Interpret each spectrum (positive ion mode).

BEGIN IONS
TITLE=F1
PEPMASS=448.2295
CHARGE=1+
110.071 12 C5H8N3+
112.076 45 C6H10NO+
120.081 16
129.102 31
136.076 11 C8H10NO+
173.129 9 C8H17N2O2+
183.149 22 C10H19N2O+
189.124 9 C8H17N2O3+
211.144 18 C11H19N2O2+
225.124 100 C11H17N2O3+
225.160 52 C12H21N2O2+
232.118 12 C10H18NO5+
235.144 16 C13H19N2O2+
253.155 21 C13H21N2O3+
279.134 44
286.177 26 C13H24N3O4+
299.161 22 C14H23N2O5+
309.181 9 C16H25N2O4+
328.187 39 C15H26N3O5+
356.218 18 C17H30N3O5+
364.187 24 C18H26N3O5+
412.209 51 C19H30N3O7+
END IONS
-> Likely formula C19H33N3O9 ([M+H]+, ion C19H34N3O9+). (p = 0.79). Retention 2.3 min.

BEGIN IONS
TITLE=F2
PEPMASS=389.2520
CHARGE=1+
110.071 9 C5H8N3+
116.071 10 C5H10NO2+
120.081 9
129.102 28
130.087 10 C6H12NO2+
132.066 32 C5H10NO3+
132.102 100 C6H14NO2+
133.086 82 C6H13O3+
134.089 11
177.112 22 C8H17O4+
195.077 14 C9H11N2O3+
211.144 8 C11H19N2O2+
213.087 16 C9H13N2O4+
231.134 52 C10H19N2O4+
241.082 26
241.130 11 C10H17N4O3+
243.134 8 C11H19N2O4+
245.150 13 C11H21N2O4+
259.129 8 C11H19N2O5+
276.167 59 C10H22N5O4+
371.228 12
389.251 72 C16H33N6O5+ (precursor)
END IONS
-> Likely formula C16H32N6O5 ([M+H]+, ion C16H33N6O5+). (p = 0.86). Retention 2.3 min.

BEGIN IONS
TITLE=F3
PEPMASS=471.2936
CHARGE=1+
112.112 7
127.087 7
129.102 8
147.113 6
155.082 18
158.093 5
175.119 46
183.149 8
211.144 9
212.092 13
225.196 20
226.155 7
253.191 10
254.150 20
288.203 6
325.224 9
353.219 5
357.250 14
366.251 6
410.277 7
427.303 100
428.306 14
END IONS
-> Mass differences fit CO2 to 427.303. Fragments with one fitting formula: 155.082 C7H11N2O2+, 147.113 C6H15N2O2+, 127.087 C6H11N2O+, 112.112 C7H14N+. Formula candidates: C21H39N6O6+ (95% of fragment height). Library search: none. Retention 2.3 min.

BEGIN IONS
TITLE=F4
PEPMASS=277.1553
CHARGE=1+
107.049 16 C7H7O+
110.071 21
115.076 8 C6H11O2+
120.081 32
129.102 12
136.076 100 C8H10NO+
137.079 7
156.077 7
166.061 7
171.113 20 C8H15N2O2+
181.134 8 C10H17N2O+
197.165 10
204.138 8 C13H18NO+
215.139 7
232.133 11 C14H18NO2+
234.142 12
235.119 12
249.160 32 C14H21N2O2+
251.151 13
260.128 11 C15H18NO3+
263.139 28 C14H19N2O3+
277.155 58 C15H21N2O3+ (precursor)
END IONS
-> Likely formula C15H20N2O3 ([M+H]+, ion C15H21N2O3+). Class: Carboxylic acids and derivatives. (p = 0.85). Retention 2.3 min.

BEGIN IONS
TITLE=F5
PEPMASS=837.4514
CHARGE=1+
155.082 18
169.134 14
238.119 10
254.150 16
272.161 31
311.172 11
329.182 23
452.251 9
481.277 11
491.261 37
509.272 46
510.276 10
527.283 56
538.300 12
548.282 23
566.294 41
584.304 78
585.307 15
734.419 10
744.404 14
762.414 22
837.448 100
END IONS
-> Fragments with one fitting formula: 169.134 C9H17N2O+, 155.082 C7H11N2O2+. No confident formula. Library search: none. Retention 2.3 min.

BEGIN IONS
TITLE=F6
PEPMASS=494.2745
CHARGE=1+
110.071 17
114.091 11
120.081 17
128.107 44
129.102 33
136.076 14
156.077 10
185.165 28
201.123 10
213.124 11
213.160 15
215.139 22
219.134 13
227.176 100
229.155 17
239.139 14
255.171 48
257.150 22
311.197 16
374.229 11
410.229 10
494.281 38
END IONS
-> Fragments with one fitting formula: 156.077 C6H10N3O2+, 136.076 C8H10NO+, 128.107 C7H14NO+, 114.091 C6H12NO+, 110.071 C5H8N3+. No confident formula. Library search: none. Retention 2.3 min.

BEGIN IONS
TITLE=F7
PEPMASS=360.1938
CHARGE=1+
104.053 16 C4H10NS+
116.071 9 C5H10NO2+
120.081 5
129.102 4
132.102 5 C6H14NO2+
133.032 4 C5H9O2S+
153.102 78 C8H13N2O+
182.045 4
185.165 9 C10H21N2O+
201.106 100 C9H17N2OS+
202.110 4
213.123 4 C10H17N2O3+
215.139 5 C10H19N2O3+
217.134 49 C13H17N2O+
218.137 4
229.101 49 C10H17N2O2S+
229.155 14 C11H21N2O3+
245.129 18 C14H17N2O2+
247.111 4 C10H19N2O3S+
263.140 61
264.144 4
360.193 27 C16H30N3O4S+ (precursor)
END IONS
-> Likely formula C16H29N3O4S ([M+H]+, ion C16H30N3O4S+). (p = 0.86). Retention 2.3 min.

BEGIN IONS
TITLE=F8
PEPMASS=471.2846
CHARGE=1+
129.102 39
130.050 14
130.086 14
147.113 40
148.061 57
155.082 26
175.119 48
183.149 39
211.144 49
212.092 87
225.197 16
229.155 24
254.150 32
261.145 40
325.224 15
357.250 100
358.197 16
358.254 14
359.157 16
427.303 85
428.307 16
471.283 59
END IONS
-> Fragments with one fitting formula: 155.082 C7H11N2O2+, 148.061 C5H10NO4+, 147.113 C6H15N2O2+, 130.086 C6H12NO2+, 130.050 C5H8NO3+. No confident formula. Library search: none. Retention 2.4 min.

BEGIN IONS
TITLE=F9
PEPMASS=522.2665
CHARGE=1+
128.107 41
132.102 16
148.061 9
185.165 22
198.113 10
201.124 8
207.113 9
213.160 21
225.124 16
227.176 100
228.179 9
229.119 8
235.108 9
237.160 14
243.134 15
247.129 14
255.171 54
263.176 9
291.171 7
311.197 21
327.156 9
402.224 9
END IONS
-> Fragments with one fitting formula: 148.061 C5H10NO4+, 132.102 C6H14NO2+, 128.107 C7H14NO+. Formula candidates: C22H40N3O11+ (96% of fragment height). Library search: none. Retention 2.4 min.

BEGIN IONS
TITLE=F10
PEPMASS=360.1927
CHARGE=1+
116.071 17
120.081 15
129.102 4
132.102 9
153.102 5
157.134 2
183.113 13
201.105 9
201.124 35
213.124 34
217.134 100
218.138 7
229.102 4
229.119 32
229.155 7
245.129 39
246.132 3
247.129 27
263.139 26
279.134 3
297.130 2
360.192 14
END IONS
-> Probably not a sample metabolite as such: calcium adduct ion, CaC15H32N2O5+. (p = 0.52). Retention 2.5 min.

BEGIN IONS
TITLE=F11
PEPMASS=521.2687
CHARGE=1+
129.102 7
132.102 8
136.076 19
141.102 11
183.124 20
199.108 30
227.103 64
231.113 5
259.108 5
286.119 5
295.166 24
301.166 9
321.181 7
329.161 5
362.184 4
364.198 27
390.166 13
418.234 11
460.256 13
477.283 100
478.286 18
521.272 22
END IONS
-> Fragments with one fitting formula: 141.102 C7H13N2O+, 136.076 C8H10NO+, 132.102 C6H14NO2+. No confident formula. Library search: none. Retention 2.5 min.

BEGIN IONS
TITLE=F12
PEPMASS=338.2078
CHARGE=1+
110.071 2
120.081 7
121.084 3
128.071 16 C6H10NO2+
129.102 8
167.154 100 C10H19N2+
168.158 6
178.087 8 C10H12NO2+
179.082 3
191.082 6 C10H11N2O2+
195.149 75 C11H19N2O+
196.153 5
219.149 3
220.153 6
223.144 87 C12H19N2O2+
224.148 6
241.155 12 C12H21N2O3+
292.118 4
302.160 4
320.149 3
338.208 8 C17H28N3O4+ (precursor)
END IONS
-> Likely formula C17H27N3O4 ([M+H]+, ion C17H28N3O4+). Class: Carboxylic acids and derivatives. (p = 0.87). Retention 2.6 min.

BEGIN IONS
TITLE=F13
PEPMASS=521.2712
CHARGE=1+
129.102 6
132.102 5 C6H14NO2+
136.076 15 C8H10NO+
141.102 13 C7H13N2O+
183.124 19 C8H15N4O+
199.108 23 C9H15N2O3+
227.103 45 C10H15N2O4+
231.113 5 C13H15N2O2+
259.108 5 C14H15N2O3+
286.119 5 C15H16N3O3+
295.165 14 C15H23N2O4+
301.166 10 C16H21N4O2+
321.181 8 C17H25N2O4+
329.161 5
362.183 5 C17H24N5O4+
364.198 26 C17H26N5O4+
390.166 8 C19H24N3O6+
418.234 11 C22H32N3O5+
460.256 14 C23H34N5O5+
477.283 100 C23H37N6O5+
478.286 17
521.272 21 C24H37N6O7+ (precursor)
END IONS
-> Ion formula probably C24H37N6O7+. (p = 0.60). Retention 2.6 min.

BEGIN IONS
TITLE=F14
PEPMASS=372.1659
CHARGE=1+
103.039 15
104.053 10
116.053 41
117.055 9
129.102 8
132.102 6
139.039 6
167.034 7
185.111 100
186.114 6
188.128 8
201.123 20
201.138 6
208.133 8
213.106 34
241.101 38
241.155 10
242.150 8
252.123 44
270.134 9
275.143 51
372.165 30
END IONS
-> Composition C17H26NO8+; not identified further. A better scan would help confirm this. Much of the strong signal is not assigned to this ion. Retention 2.6 min.

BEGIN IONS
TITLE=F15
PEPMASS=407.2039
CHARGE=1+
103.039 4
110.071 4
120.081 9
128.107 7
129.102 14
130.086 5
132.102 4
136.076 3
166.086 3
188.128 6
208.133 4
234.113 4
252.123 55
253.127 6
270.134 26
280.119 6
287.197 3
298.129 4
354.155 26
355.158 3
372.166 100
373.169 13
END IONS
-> Fragments with one fitting formula: 128.107 C7H14NO+. No confident formula. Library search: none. Retention 2.6 min.

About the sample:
Species: Variovorax sp. GV051
Mass spectrometer: Q Exactive
Study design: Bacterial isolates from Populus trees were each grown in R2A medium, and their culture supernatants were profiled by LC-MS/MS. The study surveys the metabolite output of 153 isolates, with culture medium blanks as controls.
Medium: R2A
Method: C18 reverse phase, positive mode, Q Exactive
Material: culture supernatant
Strain: Variovorax sp. GV051
Extract: methanol-water (1:1)
Dataset: Populus trees 153 microbial isolates
Keywords: Populus tree, Plant-microbiome
